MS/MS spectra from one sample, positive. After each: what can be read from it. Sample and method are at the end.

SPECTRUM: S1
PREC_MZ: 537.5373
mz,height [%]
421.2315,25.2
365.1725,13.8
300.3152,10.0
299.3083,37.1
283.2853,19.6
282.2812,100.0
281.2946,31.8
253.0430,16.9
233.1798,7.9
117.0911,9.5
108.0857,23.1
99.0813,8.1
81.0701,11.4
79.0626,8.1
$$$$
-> Best ion formula, uncertain: C34H69N2O2+. Retention 8.8 min.
Annotated peaks: 81.0701 C6H9+; 99.0813 C6H11O+; 117.0911 C6H13O2+; 282.2812 C18H36NO+; 299.3083 C18H39N2O+
Structure candidates for C34H68N2O2 [M+H]+, most likely first: N-[2-(hexadecanoylamino)ethyl]hexadecanamide, CCCCCCCCCCCCCCCC(=O)NCCNC(=O)CCCCCCCCCCCCCCC (0.32); 2-hexyl-N-[2-(2-hexyldecanoylamino)ethyl]decanamide, CCCCCCCCC(CCCCCC)C(=O)NCCNC(=O)C(CCCCCC)CCCCCCCC (0.03); not listed (0.65)

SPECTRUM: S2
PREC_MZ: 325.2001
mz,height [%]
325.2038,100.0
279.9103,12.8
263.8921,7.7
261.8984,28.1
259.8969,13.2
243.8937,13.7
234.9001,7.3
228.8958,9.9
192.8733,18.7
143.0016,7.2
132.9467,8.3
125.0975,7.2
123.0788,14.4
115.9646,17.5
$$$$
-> By mass alone: 125.0975 C8H13O+. Retention 8.6 min.

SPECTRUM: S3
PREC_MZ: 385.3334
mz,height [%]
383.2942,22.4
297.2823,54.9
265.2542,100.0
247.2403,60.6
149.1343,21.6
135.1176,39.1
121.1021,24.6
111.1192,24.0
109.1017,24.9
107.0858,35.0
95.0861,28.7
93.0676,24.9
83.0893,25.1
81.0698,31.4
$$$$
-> Tentatively the lipid MG 20:1 (C23H44O4, [M+H]+). Much of the strong signal is not assigned to this ion. Retention 8.4 min.

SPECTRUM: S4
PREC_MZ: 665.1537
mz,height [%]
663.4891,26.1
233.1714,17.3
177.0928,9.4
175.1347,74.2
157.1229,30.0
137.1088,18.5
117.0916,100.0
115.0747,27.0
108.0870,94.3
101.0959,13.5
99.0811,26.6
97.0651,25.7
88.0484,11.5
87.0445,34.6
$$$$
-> By mass alone: 137.1088 C8H13N2+, 117.0916 C6H13O2+, 99.0811 C6H11O+, 97.0651 C6H9O+, 87.0445 C4H7O2+. Retention 8.5 min.

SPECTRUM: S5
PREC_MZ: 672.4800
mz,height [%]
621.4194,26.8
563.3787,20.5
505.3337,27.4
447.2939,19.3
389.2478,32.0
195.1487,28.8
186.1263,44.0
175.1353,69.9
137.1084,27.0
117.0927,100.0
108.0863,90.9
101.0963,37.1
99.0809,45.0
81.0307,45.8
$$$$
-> By mass alone: 137.1084 C8H13N2+, 99.0809 C6H11O+. Retention 8.4 min.

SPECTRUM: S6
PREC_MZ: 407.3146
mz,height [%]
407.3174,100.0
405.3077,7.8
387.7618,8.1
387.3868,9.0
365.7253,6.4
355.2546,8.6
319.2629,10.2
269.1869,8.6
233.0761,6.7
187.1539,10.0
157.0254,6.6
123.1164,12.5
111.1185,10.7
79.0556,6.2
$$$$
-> Best ion formula, uncertain: C23H44NaO4+. Another ion of the same compound would help confirm this. Retention 8.4 min.

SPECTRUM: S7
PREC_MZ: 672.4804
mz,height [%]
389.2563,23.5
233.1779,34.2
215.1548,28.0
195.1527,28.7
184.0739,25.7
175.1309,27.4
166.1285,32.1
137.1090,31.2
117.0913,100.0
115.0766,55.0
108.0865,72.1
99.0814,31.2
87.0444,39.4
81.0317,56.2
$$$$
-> By mass alone: 115.0766 C6H11O2+, 99.0814 C6H11O+, 87.0444 C4H7O2+. Retention 8.5 min.

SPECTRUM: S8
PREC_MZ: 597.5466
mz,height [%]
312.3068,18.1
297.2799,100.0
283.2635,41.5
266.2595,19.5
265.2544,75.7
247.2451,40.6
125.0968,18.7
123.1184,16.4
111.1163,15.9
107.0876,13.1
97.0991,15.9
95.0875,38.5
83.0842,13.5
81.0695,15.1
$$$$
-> Tentatively (18-methoxy-18-oxooctadecan-7-yl) 12-hydroxyoctadecanoate, CCCCCCC(O)CCCCCCCCCCC(=O)OC(CCCCCC)CCCCCCCCCCC(=O)OC or a related isomer (C37H72O5, [M+H]+). Retention 8.8 min.
Annotated peaks: 81.0695 C6H9+; 123.1184 C9H15+; 125.0968 C8H13O+; 265.2544 C18H33O+; 283.2635 C18H35O2+; 297.2799 C19H37O2+
Structure candidates for C37H72O5 [M+H]+, most likely first: (18-methoxy-18-oxooctadecan-7-yl) 12-hydroxyoctadecanoate, CCCCCCC(O)CCCCCCCCCCC(=O)OC(CCCCCC)CCCCCCCCCCC(=O)OC (0.69); not listed (0.31)

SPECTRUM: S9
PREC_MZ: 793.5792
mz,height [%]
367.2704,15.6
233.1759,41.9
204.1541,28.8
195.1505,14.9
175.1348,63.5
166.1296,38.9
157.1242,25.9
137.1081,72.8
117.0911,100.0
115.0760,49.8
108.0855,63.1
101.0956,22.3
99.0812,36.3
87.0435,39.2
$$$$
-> By mass alone: 137.1081 C8H13N2+, 115.0760 C6H11O2+, 99.0812 C6H11O+. Retention 8.7 min.

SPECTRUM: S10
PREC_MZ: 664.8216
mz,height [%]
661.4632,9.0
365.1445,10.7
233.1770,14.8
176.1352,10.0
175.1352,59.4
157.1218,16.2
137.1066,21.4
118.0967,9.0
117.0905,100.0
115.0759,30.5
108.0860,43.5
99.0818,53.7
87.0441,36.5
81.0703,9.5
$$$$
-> By mass alone: 115.0759 C6H11O2+, 87.0441 C4H7O2+, 81.0703 C6H9+. Retention 8.5 min.

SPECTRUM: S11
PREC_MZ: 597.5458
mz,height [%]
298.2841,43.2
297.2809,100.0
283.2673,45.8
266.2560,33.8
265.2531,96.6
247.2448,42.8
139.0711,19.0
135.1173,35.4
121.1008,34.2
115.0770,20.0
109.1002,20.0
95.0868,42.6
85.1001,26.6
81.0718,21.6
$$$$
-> By mass alone: 135.1173 C10H15+, 95.0868 C7H11+. Retention 8.7 min.

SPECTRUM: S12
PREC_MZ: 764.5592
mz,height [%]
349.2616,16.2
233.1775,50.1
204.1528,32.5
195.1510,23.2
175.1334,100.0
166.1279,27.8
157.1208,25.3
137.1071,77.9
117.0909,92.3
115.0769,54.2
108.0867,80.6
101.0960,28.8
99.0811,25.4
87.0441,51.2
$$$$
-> By mass alone: 99.0811 C6H11O+, 87.0441 C4H7O2+. Retention 8.5 min.

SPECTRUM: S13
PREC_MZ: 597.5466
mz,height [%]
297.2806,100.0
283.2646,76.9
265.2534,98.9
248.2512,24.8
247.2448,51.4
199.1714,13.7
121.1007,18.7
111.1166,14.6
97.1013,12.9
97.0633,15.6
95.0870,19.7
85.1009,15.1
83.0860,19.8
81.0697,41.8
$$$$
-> Ion C37H73O5+, likely [M+H]+ of C37H72O5; structure open. Class: Fatty Acyls. Retention 8.8 min.
Annotated peaks: 81.0697 C6H9+; 83.0860 C6H11+; 85.1009 C6H13+; 95.0870 C7H11+; 97.1013 C7H13+; 111.1166 C8H15+; 265.2534 C18H33O+; 283.2646 C18H35O2+; 297.2806 C19H37O2+
Structure candidates for C37H72O5 [M+H]+, most likely first: (18-methoxy-18-oxooctadecan-7-yl) 12-hydroxyoctadecanoate, CCCCCCC(O)CCCCCCCCCCC(=O)OC(CCCCCC)CCCCCCCCCCC(=O)OC (0.26); not listed (0.74)

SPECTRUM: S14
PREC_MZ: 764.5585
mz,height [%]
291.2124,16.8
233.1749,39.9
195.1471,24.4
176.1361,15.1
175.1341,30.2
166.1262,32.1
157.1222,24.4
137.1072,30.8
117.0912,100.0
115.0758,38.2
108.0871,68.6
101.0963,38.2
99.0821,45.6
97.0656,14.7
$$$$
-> By mass alone: 115.0758 C6H11O2+, 97.0656 C6H9O+. Retention 8.4 min.

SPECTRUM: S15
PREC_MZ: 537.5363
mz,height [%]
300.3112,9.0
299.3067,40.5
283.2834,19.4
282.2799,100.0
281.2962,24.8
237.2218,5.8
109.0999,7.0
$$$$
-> Tentatively N-[2-(hexadecanoylamino)ethyl]hexadecanamide, CCCCCCCCCCCCCCCC(=O)NCCNC(=O)CCCCCCCCCCCCCCC or a related isomer (C34H68N2O2, [M+H]+). A better scan would help confirm this. Retention 8.5 min.
Annotated peaks: 237.2218 C16H29O+; 281.2962 C18H37N2+; 282.2799 C18H36NO+; 299.3067 C18H39N2O+
Structure candidates for C34H68N2O2 [M+H]+, most likely first: N-[2-(hexadecanoylamino)ethyl]hexadecanamide, CCCCCCCCCCCCCCCC(=O)NCCNC(=O)CCCCCCCCCCCCCCC (0.61); not listed (0.39)

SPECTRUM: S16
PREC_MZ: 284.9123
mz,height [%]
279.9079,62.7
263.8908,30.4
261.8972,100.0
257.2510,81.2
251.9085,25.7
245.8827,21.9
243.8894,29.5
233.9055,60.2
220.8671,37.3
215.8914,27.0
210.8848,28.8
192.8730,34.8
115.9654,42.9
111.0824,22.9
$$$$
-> Reads as inorganic or metal-containing ion. Retention 8.6 min.

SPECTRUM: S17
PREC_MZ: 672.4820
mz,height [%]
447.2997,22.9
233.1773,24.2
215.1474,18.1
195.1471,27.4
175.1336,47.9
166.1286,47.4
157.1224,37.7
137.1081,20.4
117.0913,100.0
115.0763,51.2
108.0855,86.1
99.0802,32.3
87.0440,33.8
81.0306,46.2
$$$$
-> By mass alone: 137.1081 C8H13N2+, 115.0763 C6H11O2+, 87.0440 C4H7O2+. Retention 8.5 min.

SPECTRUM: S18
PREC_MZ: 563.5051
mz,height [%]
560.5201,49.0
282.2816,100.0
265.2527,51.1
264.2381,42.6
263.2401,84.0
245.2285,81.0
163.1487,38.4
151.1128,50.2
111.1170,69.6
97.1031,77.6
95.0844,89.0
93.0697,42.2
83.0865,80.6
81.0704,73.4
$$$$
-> Best ion formula, uncertain: C36H67O4+. Retention 8.5 min.

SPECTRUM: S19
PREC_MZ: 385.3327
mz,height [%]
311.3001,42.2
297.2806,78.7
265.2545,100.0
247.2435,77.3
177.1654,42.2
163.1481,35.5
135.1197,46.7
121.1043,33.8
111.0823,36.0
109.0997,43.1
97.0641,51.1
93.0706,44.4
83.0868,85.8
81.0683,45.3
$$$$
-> Tentatively the lipid MG 20:1 (C23H44O4, [M+H]+). Retention 8.4 min.

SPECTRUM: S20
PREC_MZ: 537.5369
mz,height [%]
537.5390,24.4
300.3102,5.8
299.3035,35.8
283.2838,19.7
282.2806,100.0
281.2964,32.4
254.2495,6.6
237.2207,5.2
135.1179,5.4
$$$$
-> Tentatively N-[2-(hexadecanoylamino)ethyl]hexadecanamide, CCCCCCCCCCCCCCCC(=O)NCCNC(=O)CCCCCCCCCCCCCCC or a related isomer (C34H68N2O2, [M+H]+). Class: Fatty Acyls. A better scan would help confirm this. Retention 8.5 min.
Annotated peaks: 135.1179 C10H15+; 254.2495 C16H32NO+; 281.2964 C18H37N2+; 282.2806 C18H36NO+; 537.5390 C34H69N2O2+ precursor
Structure candidates for C34H68N2O2 [M+H]+, most likely first: N-[2-(hexadecanoylamino)ethyl]hexadecanamide, CCCCCCCCCCCCCCCC(=O)NCCNC(=O)CCCCCCCCCCCCCCC (0.63); not listed (0.37)

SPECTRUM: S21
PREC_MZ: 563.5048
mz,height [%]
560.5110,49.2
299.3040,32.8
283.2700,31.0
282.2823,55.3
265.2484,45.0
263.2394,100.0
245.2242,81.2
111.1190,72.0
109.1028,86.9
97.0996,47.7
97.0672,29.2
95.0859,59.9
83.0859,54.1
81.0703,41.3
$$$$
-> Best ion formula, uncertain: C36H67O4+. A better scan would help confirm this. Much of the strong signal is not assigned to this ion. Retention 8.5 min.

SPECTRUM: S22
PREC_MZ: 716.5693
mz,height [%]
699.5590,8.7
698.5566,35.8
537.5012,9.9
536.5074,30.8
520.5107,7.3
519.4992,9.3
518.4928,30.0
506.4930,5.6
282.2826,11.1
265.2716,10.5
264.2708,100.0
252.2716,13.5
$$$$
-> Ion C40H78NO9+, likely [M+H]+ of C40H77NO9; structure open. A better scan would help confirm this. Retention 8.6 min.
Annotated peaks: 264.2708 C18H34N+; 520.5107 C34H66NO2+; 536.5074 C34H66NO3+

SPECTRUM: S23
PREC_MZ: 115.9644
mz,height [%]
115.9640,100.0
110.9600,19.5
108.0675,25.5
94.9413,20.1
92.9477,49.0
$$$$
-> Reads as inorganic or metal-containing ion. Retention 8.7 min.

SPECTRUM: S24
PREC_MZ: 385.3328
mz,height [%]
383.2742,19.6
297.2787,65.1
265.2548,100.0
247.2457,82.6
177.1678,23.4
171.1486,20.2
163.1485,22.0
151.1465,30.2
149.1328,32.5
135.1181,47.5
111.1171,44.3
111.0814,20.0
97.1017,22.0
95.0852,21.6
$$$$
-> Best ion formula, uncertain: C23H45O4+. A better scan would help confirm this. Retention 8.4 min.

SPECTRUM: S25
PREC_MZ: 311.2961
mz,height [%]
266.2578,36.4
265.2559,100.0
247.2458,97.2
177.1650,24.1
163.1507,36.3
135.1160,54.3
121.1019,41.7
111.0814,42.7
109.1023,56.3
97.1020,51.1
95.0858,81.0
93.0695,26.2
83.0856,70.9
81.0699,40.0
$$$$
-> Ion formula C20H39O2+; adduct and structure open. Retention 8.7 min.

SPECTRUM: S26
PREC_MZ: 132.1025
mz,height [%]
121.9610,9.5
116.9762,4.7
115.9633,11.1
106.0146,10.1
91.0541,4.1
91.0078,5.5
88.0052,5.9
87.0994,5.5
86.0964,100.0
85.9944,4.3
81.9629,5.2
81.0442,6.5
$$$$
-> Tentatively Leucine, CC(C)CC(N)C(=O)O or a related isomer (C6H13NO2, [M+H]+). Class: Carboxylic acids and derivatives. Retention 8.5 min.
Annotated peaks: 86.0964 C5H12N+ (CH2O2 lost)
Structure candidates for C6H13NO2 [M+H]+, most likely first: Leucine, CC(C)CC(N)C(=O)O (0.51); Isoleucine, CCC(C)C(N)C(=O)O (0.07); not listed (0.42)

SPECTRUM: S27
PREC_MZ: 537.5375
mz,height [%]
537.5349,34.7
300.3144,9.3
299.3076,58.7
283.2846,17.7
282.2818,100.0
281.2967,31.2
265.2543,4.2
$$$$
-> Tentatively N-[2-(hexadecanoylamino)ethyl]hexadecanamide, CCCCCCCCCCCCCCCC(=O)NCCNC(=O)CCCCCCCCCCCCCCC or a related isomer (C34H68N2O2, [M+H]+). Retention 8.5 min.
Annotated peaks: 265.2543 C18H33O+; 281.2967 C18H37N2+; 282.2818 C18H36NO+; 299.3076 C18H39N2O+; 537.5349 C34H69N2O2+ precursor
Structure candidates for C34H68N2O2 [M+H]+, most likely first: N-[2-(hexadecanoylamino)ethyl]hexadecanamide, CCCCCCCCCCCCCCCC(=O)NCCNC(=O)CCCCCCCCCCCCCCC (0.66); not listed (0.34)

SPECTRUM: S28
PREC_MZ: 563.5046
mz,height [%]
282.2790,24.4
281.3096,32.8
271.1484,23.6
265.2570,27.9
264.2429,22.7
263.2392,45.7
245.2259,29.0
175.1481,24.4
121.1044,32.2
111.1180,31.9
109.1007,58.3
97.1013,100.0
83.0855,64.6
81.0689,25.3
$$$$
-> Best ion formula, uncertain: C36H67O4+. A better scan would help confirm this. Retention 8.5 min.

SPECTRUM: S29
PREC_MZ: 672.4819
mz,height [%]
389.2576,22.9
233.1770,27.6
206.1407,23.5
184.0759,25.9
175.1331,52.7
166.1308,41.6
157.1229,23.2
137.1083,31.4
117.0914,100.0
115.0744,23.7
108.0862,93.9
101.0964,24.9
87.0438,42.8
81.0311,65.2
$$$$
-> By mass alone: 137.1083 C8H13N2+, 87.0438 C4H7O2+. Retention 8.5 min.

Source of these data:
Organism or sample type: Homo sapiens
MS platform: maXis
Material: stool
Treatment: antibiotic use within <6 months
Clinical group: vaginal birth
Extract: 90% EtOH
Title: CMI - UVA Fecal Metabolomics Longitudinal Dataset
Tags: CMI, GNPS, Fecal, Metabolomics
